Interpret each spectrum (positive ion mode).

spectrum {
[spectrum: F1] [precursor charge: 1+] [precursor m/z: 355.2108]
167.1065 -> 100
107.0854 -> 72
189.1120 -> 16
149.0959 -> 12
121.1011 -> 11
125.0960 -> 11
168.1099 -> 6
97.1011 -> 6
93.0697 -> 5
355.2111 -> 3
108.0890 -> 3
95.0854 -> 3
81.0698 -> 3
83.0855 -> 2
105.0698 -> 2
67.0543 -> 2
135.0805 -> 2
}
C19H31O6+; most likely C19H30O6 as [M+H]+. No structure assigned. Estimated probability 0.89. RT 5.2 min.
Peak formulas, by exact mass: 355.2111 = C19H31O6+ precursor | 189.1120 = C9H17O4+ | 167.1065 = C10H15O2+ | 149.0959 = C10H13O+ | 107.0854 = C8H11+ | 97.1011 = C7H13+ | 93.0697 = C7H9+

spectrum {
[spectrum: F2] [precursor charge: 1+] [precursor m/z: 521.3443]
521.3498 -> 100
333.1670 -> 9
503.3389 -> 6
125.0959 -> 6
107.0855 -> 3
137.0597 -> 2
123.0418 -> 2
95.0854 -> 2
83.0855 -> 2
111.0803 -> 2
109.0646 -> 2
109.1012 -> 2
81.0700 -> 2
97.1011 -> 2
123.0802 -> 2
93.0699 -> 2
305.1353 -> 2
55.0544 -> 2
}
Low-mass fragments fit 137.0597 C8H9O2+, 123.0802 C8H11O+, 111.0803 C7H11O+, 109.1012 C8H13+, 109.0646 C7H9O+, 107.0855 C8H11+, 97.1011 C7H13+, 95.0854 C7H11+, 93.0699 C7H9+, 83.0855 C6H11+, 81.0700 C6H9+, 55.0544 C4H7+. Formula: undetermined. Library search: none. RT 5.2 min.

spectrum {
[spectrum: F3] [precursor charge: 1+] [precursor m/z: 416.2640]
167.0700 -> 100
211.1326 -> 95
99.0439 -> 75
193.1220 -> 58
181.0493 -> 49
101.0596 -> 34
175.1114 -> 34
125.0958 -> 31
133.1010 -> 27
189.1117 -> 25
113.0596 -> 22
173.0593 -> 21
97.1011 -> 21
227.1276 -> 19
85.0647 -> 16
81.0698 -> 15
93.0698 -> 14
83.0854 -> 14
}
C21H38NO7+; most likely C21H34O7 as [M+NH4]+. No structure assigned. Estimated probability 0.88. RT 5.1 min.
Peak formulas, by exact mass: 227.1276 = C12H19O4+ | 211.1326 = C12H19O3+ | 193.1220 = C12H17O2+ | 189.1117 = C9H17O4+ | 181.0493 = C9H9O4+ | 175.1114 = C12H15O+ | 173.0593 = C11H9O2+ | 167.0700 = C9H11O3+ | 133.1010 = C10H13+ | 113.0596 = C6H9O2+ | 101.0596 = C5H9O2+ | 99.0439 = C5H7O2+ | 97.1011 = C7H13+ | 93.0698 = C7H9+ | 85.0647 = C5H9O+ | 83.0854 = C6H11+ | 81.0698 = C6H9+

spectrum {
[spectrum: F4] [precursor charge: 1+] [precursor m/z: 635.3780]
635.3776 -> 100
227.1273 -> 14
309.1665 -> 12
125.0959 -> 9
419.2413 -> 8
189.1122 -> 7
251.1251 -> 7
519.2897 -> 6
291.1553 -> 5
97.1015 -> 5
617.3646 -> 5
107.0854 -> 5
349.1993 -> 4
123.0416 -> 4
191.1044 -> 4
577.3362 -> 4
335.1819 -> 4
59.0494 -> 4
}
[M+H]+ of C35H54O10; a weak lead is C=C(C)C1CCC(C)=CC1c1c(OC(=O)COCCOCCOC)cc(CCCCC)cc1OC(=O)COCCOCCOC or something close to it. This scan alone may not settle the call. Estimated probability 0.50. RT 5.1 min.
Peak formulas, by exact mass: 635.3776 = C35H55O10+ precursor | 577.3362 = C32H49O9+ (loss of C3H6O) | 419.2413 = C24H35O6+ | 349.1993 = C20H29O5+ | 227.1273 = C12H19O4+ | 189.1122 = C9H17O4+ | 107.0854 = C8H11+ | 97.1015 = C7H13+ | 59.0494 = C3H7O+
Ranked candidates for C35H54O10 [M+H]+: C=C(C)C1CCC(C)=CC1c1c(OC(=O)COCCOCCOC)cc(CCCCC)cc1OC(=O)COCCOCCOC: 0.31 | none of these: 0.69

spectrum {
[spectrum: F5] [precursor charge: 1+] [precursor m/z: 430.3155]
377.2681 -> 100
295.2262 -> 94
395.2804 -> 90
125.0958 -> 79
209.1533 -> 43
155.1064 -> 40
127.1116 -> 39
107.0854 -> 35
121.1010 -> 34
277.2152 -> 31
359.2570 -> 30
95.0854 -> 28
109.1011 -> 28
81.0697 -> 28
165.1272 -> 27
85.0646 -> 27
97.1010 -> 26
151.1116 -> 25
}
C23H44NO6+; most likely C23H40O6 as [M+NH4]+. No structure assigned. Estimated probability 0.89. RT 5.1 min.
Peak formulas, by exact mass: 377.2681 = C23H37O4+ (loss of 2 H2O + NH3) | 359.2570 = C23H35O3+ (loss of H9NO3) | 295.2262 = C18H31O3+ | 209.1533 = C13H21O2+ | 165.1272 = C11H17O+ | 155.1064 = C9H15O2+ | 151.1116 = C10H15O+ | 127.1116 = C8H15O+ | 109.1011 = C8H13+ | 107.0854 = C8H11+ | 97.1010 = C7H13+ | 95.0854 = C7H11+ | 85.0646 = C5H9O+ | 81.0697 = C6H9+

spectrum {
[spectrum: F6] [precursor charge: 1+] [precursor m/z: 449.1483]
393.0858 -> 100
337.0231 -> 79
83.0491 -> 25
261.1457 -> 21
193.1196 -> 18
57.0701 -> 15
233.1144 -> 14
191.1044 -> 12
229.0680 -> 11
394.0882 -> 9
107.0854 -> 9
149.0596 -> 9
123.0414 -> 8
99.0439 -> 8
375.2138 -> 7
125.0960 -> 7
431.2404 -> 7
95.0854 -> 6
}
Tentative composition C23H22ClN6O2+. Estimated probability 0.57. RT 5.1 min.
Peak formulas, by exact mass: 393.0858 = C19H14ClN6O2+ (loss of C4H8) | 261.1457 = C12H17N6O+ | 233.1144 = C10H13N6O+ | 193.1196 = C8H13N6+ | 191.1044 = C8H11N6+ | 107.0854 = C8H11+ | 99.0439 = C5H7O2+ | 95.0854 = C7H11+ | 83.0491 = C5H7O+ | 57.0701 = C4H9+

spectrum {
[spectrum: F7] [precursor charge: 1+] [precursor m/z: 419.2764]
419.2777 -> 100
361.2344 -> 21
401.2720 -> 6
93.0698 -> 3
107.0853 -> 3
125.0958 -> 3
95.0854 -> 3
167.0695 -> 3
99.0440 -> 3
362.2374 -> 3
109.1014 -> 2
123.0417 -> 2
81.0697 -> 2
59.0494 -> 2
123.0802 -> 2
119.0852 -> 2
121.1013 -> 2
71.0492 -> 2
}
C23H40NaO5+; most likely C23H40O5 as [M+Na]+. No structure assigned. Estimated probability 0.76. RT 5.1 min.
Peak formulas, by exact mass: 419.2777 = C23H40NaO5+ precursor | 361.2344 = C20H34NaO4+ (loss of C3H6O) | 167.0695 = C9H11O3+ | 123.0802 = C8H11O+ | 123.0417 = C5H8NaO2+ | 119.0852 = C9H11+ | 109.1014 = C8H13+ | 107.0853 = C8H11+ | 99.0440 = C5H7O2+ | 95.0854 = C7H11+ | 93.0698 = C7H9+ | 81.0697 = C6H9+ | 71.0492 = C4H7O+ | 59.0494 = C3H7O+
Ranked candidates for C23H40O5 [M+Na]+: CC1CCC2C3(C)COC(C)(C)OC3CCC2(C)C12CCC(CO)(CCO)O2: 0.10 | CCC1OC(=O)C(C)C2OC(C)(C)OC(C(C)CC(C)C(O)C=CC1C)C2C: 0.08 | none of these: 0.82

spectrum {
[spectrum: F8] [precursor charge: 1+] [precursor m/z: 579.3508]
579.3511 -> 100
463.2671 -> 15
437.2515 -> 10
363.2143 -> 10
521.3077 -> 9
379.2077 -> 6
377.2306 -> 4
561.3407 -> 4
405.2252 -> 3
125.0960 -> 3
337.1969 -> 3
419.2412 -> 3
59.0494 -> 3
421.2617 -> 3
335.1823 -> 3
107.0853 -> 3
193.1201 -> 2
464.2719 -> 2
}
Losses from the precursor: H2O to 561.3407. Low-mass fragments fit 107.0853 C8H11+, 59.0494 C3H7O+. Formula: undetermined. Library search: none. RT 5.1 min.

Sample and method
Source given for the study: built environment
Instrument: Q Exactive
Preparation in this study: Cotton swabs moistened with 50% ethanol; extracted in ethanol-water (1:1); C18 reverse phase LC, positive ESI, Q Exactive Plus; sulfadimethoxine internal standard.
Extract: 50% ethanol
Method: C18 positive ESI Q Exactive Plus
Study: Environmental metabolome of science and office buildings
